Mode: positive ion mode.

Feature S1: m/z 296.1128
mz = 70.066; y = 20.3; ann = C4H8N+ / mz = 72.082; y = 6.8; ann = C4H10N+ / mz = 81.034; y = 4.8; ann = C5H5O+ / mz = 84.045; y = 3.2; ann = C4H6NO+ / mz = 84.082; y = 5.4; ann = C5H10N+ / mz = 86.097; y = 12.6; ann = C5H12N+ / mz = 97.029; y = 2.8; ann = C5H5O2+ / mz = 110.061; y = 4.5; ann = C6H8NO+ / mz = 110.072; y = 11.8 / mz = 116.071; y = 3.4; ann = C5H10NO2+ / mz = 117.055; y = 3.7; ann = C5H9O3+ / mz = 137.108; y = 4.6 / mz = 152.057; y = 11.6 / mz = 152.082; y = 8.8 / mz = 156.077; y = 6.2 / mz = 177.103; y = 5.0 / mz = 180.078; y = 6.5; ann = C10H12O3+• / mz = 184.061; y = 27.8; ann = C8H10NO4+ / mz = 185.068; y = 3.5 / mz = 190.072; y = 5.7; ann = C7H12NO5+ / mz = 200.103; y = 2.8 / mz = 208.099; y = 3.2 / mz = 218.082; y = 3.7; ann = C12H12NO3+ (loss of C2H6O3) / mz = 234.113; y = 7.0; ann = C13H16NO3+ (loss of CH2O3) / mz = 235.121; y = 3.3; ann = C13H17NO3+• / mz = 236.076; y = 8.1 / mz = 250.096; y = 4.3 / mz = 250.158; y = 5.1 / mz = 251.103; y = 3.3 / mz = 252.087; y = 3.2; ann = C12H14NO5+ (loss of C2H4O) / mz = 252.135; y = 8.9 / mz = 253.129; y = 3.2 / mz = 260.101; y = 7.7 / mz = 278.108; y = 20.6 / mz = 278.145; y = 3.4 / mz = 296.114; y = 100.0; ann = C14H18NO6+ (precursor)
Identity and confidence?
Ion formula probably C14H18NO6+. Elutes at 5.9 min.

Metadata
Source given for the study: cereal vinegar sediment (food)
Mass spectrometer: Q Exactive HF-X
Study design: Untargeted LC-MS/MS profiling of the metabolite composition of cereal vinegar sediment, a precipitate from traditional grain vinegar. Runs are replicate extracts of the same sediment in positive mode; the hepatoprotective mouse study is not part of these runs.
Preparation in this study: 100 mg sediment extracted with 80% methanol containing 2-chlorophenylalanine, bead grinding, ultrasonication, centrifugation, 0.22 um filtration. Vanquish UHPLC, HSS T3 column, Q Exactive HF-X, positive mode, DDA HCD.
Sample metadata: method: positive mode, HSS T3, Q Exactive HF-X; extract: 80% methanol; material: cereal vinegar sediment
Project: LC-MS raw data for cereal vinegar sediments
Tags: cereal vinegar sediment, LC-MS
